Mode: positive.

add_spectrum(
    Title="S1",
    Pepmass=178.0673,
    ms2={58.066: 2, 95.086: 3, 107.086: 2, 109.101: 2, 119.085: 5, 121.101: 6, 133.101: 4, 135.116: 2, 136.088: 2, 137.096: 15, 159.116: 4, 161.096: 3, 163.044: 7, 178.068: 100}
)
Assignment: Formula: undetermined. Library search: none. RT = 747 s

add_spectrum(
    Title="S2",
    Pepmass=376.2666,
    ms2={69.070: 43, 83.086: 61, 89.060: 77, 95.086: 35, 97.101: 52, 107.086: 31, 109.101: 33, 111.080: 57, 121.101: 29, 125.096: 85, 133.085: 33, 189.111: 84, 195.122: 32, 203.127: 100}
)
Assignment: Fragments with one fitting formula: 89.060 C4H9O2+, 83.086 C6H11+, 69.070 C5H9+. Commonly read as 89.060 (polyethylene glycol unit), though other structures fit. Formula: undetermined. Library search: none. RT = 719 s

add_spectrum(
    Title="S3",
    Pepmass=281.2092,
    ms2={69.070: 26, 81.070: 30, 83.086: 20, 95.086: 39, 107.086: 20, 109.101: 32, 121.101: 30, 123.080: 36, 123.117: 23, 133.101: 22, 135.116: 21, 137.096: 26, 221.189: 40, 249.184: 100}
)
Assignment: Losses from the precursor: CH4O to 249.184, C2H4O2 to 221.189. Fragments with one fitting formula: 83.086 C6H11+, 81.070 C6H9+, 69.070 C5H9+. Formula: undetermined. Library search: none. RT = 731 s

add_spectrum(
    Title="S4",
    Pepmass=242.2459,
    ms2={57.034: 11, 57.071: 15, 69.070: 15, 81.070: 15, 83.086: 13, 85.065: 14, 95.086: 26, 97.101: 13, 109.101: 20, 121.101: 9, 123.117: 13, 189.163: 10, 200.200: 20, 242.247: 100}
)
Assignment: Losses from the precursor: C3H6 to 200.200. Formula: undetermined. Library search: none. RT = 724 s

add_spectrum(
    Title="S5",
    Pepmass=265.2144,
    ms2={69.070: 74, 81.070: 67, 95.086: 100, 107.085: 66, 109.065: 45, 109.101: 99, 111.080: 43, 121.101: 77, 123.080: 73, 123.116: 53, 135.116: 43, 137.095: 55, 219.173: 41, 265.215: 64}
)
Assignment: Losses from the precursor: C2H6O to 219.173. Fragments with one fitting formula: 69.070 C5H9+. Formula: undetermined. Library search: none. RT = 736 s

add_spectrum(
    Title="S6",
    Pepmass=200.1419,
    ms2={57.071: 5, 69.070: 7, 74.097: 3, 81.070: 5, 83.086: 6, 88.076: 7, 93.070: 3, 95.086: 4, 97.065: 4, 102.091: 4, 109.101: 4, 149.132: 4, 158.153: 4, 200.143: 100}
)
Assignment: Fragments with one fitting formula: 83.086 C6H11+, 81.070 C6H9+, 74.097 C4H12N+, 69.070 C5H9+, 57.071 C4H9+. Formula: undetermined. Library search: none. RT = 719 s

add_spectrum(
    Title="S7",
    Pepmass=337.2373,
    ms2={57.071: (60, "C4H9+"), 69.071: (100, "C5H9+"), 81.071: (67, "C6H9+"), 83.087: (91, "C6H11+"), 95.086: (97, "C7H11+"), 97.066: (86, "C6H9O+"), 97.102: (78, "C7H13+"), 101.061: (50, "C5H9O2+"), 109.102: (94, "C8H13+"), 121.102: 58, 123.081: 83, 123.117: (52, "C9H15+"), 135.117: (51, "C10H15+"), 305.212: 82}
)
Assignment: Ion C20H33O4+, likely [M+H]+ of C20H32O4; structure open. RT = 765 s

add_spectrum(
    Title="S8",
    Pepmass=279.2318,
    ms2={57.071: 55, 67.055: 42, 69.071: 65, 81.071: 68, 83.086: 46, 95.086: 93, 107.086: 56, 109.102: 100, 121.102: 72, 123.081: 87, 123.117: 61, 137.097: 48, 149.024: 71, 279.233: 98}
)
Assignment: Fragments with one fitting formula: 123.117 C9H15+, 109.102 C8H13+, 107.086 C8H11+, 95.086 C7H11+, 83.086 C6H11+, 81.071 C6H9+, 69.071 C5H9+, 67.055 C5H7+. Formula: undetermined. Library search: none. RT = 787 s

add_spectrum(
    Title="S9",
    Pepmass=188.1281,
    ms2={55.055: (47, "C4H7+"), 67.055: (12, "C5H7+"), 69.071: (11, "C5H9+"), 83.087: (42, "C6H11+"), 97.102: (88, "C7H13+ loss of C2H5NO3"), 106.905: 100, 107.086: (23, "C8H11+ loss of CH7NO3"), 119.086: 13, 125.097: (72, "C8H13O+ loss of CH5NO2"), 142.123: 13, 145.102: 12, 147.932: 34, 165.942: 20, 170.118: 11}
)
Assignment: Ion C9H18NO3+, likely [M+NH4]+ of C9H14O3; structure open. RT = 782 s

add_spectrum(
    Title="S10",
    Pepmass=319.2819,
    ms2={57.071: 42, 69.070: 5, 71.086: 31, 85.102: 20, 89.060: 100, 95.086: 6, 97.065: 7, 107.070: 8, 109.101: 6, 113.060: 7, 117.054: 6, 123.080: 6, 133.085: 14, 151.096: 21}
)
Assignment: Fragments with one fitting formula: 89.060 C4H9O2+, 85.102 C6H13+, 71.086 C5H11+, 57.071 C4H9+. Commonly read as 89.060 (polyethylene glycol unit), though other structures fit. Formula: undetermined. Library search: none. RT = 725 s

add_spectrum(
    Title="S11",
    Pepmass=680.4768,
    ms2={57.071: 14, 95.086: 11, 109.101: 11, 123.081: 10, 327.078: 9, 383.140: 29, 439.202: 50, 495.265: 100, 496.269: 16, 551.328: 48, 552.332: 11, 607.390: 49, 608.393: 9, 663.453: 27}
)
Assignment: Losses from the precursor: NH3 to 663.453. Fragments with one fitting formula: 95.086 C7H11+, 57.071 C4H9+. Formula: undetermined. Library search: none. RT = 744 s

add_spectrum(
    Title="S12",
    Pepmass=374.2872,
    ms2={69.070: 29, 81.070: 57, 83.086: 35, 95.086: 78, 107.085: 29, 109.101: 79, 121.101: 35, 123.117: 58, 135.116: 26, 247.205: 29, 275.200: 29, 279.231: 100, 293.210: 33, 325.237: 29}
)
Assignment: Fragments with one fitting formula: 83.086 C6H11+, 81.070 C6H9+, 69.070 C5H9+. Formula: undetermined. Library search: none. RT = 720 s

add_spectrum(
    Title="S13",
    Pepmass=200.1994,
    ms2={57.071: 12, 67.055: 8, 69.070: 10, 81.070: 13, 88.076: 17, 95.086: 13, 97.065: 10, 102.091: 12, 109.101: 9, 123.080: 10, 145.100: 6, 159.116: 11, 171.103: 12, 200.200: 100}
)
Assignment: Fragments with one fitting formula: 88.076 C4H10NO+. Formula: undetermined. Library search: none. RT = 727 s

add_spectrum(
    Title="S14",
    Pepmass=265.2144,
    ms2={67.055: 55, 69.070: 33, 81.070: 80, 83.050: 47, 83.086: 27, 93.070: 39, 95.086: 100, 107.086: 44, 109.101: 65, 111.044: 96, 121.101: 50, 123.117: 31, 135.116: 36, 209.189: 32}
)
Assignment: Fragments with one fitting formula: 83.086 C6H11+, 69.070 C5H9+. Formula: undetermined. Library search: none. RT = 711 s

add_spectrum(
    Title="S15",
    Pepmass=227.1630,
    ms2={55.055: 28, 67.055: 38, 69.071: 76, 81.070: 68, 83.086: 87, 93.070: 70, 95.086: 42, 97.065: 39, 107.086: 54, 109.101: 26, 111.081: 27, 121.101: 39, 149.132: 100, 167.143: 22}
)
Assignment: Losses from the precursor: C2H4O2 to 167.143. Fragments with one fitting formula: 95.086 C7H11+, 93.070 C7H9+, 83.086 C6H11+, 81.070 C6H9+, 69.071 C5H9+, 67.055 C5H7+. Formula: undetermined. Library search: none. RT = 716 s

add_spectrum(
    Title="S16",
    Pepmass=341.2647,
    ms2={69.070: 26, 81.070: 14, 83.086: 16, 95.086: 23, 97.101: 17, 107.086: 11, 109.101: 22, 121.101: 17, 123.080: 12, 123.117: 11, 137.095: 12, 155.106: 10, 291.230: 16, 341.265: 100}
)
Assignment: Fragments with one fitting formula: 83.086 C6H11+, 81.070 C6H9+, 69.070 C5H9+. Formula: undetermined. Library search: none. RT = 717 s

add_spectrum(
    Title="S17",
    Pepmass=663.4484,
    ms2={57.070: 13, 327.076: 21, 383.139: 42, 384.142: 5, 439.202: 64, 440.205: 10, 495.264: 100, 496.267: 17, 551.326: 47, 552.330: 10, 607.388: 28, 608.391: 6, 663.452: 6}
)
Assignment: Losses from the precursor: C4H8 to 607.388. Fragments with one fitting formula: 57.070 C4H9+. Formula: undetermined. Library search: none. RT = 731 s

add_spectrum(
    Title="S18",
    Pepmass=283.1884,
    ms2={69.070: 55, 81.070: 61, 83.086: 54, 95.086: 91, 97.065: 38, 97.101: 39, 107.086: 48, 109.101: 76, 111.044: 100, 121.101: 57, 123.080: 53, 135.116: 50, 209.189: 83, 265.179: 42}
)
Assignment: Losses from the precursor: H2O to 265.179, C2H2O3 to 209.189. Fragments with one fitting formula: 83.086 C6H11+, 81.070 C6H9+, 69.070 C5H9+. Formula: undetermined. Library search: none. RT = 712 s

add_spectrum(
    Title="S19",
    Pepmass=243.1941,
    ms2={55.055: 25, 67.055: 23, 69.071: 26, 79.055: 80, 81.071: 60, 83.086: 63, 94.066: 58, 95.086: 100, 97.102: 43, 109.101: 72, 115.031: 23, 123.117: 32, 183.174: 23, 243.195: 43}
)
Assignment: Losses from the precursor: C2H4O2 to 183.174. Fragments with one fitting formula: 97.102 C7H13+, 95.086 C7H11+, 83.086 C6H11+, 81.071 C6H9+. Formula: undetermined. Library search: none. RT = 716 s

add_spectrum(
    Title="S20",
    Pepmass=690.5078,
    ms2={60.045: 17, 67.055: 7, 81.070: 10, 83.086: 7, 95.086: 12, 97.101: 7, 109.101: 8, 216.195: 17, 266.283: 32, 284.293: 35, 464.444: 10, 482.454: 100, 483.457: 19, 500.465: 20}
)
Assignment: Fragments with one fitting formula: 83.086 C6H11+, 81.070 C6H9+, 67.055 C5H7+, 60.045 C2H6NO+. Formula: undetermined. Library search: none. RT = 737 s

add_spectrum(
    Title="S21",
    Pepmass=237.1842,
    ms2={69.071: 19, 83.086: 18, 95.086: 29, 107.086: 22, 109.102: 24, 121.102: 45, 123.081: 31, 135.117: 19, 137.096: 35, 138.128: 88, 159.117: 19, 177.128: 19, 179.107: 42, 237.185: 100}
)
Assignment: Fragments with one fitting formula: 109.102 C8H13+, 107.086 C8H11+, 95.086 C7H11+, 83.086 C6H11+, 69.071 C5H9+. Formula: undetermined. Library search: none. RT = 751 s

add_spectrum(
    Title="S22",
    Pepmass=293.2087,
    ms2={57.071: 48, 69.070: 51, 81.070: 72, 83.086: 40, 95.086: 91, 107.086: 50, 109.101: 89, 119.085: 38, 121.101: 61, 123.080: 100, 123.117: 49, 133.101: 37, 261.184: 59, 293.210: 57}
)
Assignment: Losses from the precursor: CH4O to 261.184. Fragments with one fitting formula: 83.086 C6H11+, 81.070 C6H9+, 69.070 C5H9+, 57.071 C4H9+. Formula: undetermined. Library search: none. RT = 719 s

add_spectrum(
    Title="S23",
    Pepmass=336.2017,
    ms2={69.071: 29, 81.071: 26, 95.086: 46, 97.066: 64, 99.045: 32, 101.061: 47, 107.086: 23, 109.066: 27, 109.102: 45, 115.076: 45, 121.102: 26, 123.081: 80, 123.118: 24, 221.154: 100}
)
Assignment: Fragments with one fitting formula: 123.118 C9H15+, 115.076 C6H11O2+, 109.102 C8H13+, 109.066 C7H9O+, 107.086 C8H11+, 101.061 C5H9O2+, 99.045 C5H7O2+, 97.066 C6H9O+, 95.086 C7H11+, 81.071 C6H9+, 69.071 C5H9+. Formula: undetermined. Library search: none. RT = 782 s

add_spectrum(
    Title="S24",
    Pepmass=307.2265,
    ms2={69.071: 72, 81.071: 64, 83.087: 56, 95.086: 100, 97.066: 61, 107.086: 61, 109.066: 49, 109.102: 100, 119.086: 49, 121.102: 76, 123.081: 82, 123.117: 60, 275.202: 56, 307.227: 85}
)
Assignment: Losses from the precursor: CH4O to 275.202. Fragments with one fitting formula: 123.117 C9H15+, 119.086 C9H11+, 109.102 C8H13+, 109.066 C7H9O+, 107.086 C8H11+, 97.066 C6H9O+, 95.086 C7H11+, 83.087 C6H11+, 81.071 C6H9+, 69.071 C5H9+. Formula: undetermined. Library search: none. RT = 778 s

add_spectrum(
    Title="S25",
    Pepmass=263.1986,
    ms2={81.071: (43, "C6H9+"), 93.070: (30, "C7H9+"), 95.086: (48, "C7H11+"), 107.086: (34, "C8H11+"), 109.102: (46, "C8H13+"), 121.101: 41, 123.081: 44, 123.117: (32, "C9H15+"), 133.101: 28, 135.117: 28, 137.096: (28, "C7H11N3+•"), 207.135: 46, 231.137: 28, 263.200: (100, "precursor")}
)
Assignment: Best ion formula, uncertain: C13H23N6+. The call may need more than this one scan. RT = 713 s.
Possible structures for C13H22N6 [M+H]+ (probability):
- 0.10 CC(C)(C)Nc1nc(NC2CC2)nc(NC2CC2)n1 (in silico)
- 0.90 none of these

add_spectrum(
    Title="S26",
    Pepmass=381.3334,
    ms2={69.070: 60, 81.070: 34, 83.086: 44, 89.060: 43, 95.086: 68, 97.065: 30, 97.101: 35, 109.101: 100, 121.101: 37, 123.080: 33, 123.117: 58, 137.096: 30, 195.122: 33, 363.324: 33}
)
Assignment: Losses from the precursor: H2O to 363.324. Fragments with one fitting formula: 89.060 C4H9O2+, 83.086 C6H11+, 81.070 C6H9+, 69.070 C5H9+. Commonly read as 89.060 (polyethylene glycol unit), though other structures fit. Formula: undetermined. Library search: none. RT = 745 s

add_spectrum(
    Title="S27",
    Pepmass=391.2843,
    ms2={57.071: (22, "C4H9+"), 69.071: (17, "C5H9+"), 71.087: (24, "C5H11+"), 89.061: 42, 95.086: (19, "C7H11+"), 97.066: (22, "C6H9O+"), 99.045: (13, "C5H7O2+"), 109.102: (21, "C8H13+"), 113.060: (13, "C6H9O2+"), 123.081: 21, 123.117: (14, "C9H15+"), 133.086: 17, 149.024: 100, 195.123: 18}
)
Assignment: Best ion formula, uncertain: C22H40NaO4+. This ion alone may not settle the call. RT = 774 s

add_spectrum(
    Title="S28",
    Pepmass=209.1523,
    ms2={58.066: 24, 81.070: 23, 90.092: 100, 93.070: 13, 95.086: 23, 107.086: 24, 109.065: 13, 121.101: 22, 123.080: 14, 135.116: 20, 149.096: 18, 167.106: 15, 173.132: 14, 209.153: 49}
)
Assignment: Losses from the precursor: 2 H2O to 173.132, C3H6 to 167.106. Fragments with one fitting formula: 93.070 C7H9+, 81.070 C6H9+, 58.066 C3H8N+. Formula: undetermined. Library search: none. RT = 742 s

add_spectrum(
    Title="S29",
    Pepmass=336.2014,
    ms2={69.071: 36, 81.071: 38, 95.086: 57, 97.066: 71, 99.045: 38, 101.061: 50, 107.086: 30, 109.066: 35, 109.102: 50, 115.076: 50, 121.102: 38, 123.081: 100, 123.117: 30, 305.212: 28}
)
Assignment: Fragments with one fitting formula: 123.117 C9H15+, 115.076 C6H11O2+, 109.102 C8H13+, 109.066 C7H9O+, 107.086 C8H11+, 101.061 C5H9O2+, 99.045 C5H7O2+, 97.066 C6H9O+, 95.086 C7H11+, 81.071 C6H9+, 69.071 C5H9+. Formula: undetermined. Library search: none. RT = 758 s

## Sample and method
Listed for the study as a whole: Synechococcus, environmental samples
Instrument: Q Exactive
Method: Pos mode, MS2
Project: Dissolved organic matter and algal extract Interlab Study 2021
Tags: Marine water, Phytoplankton
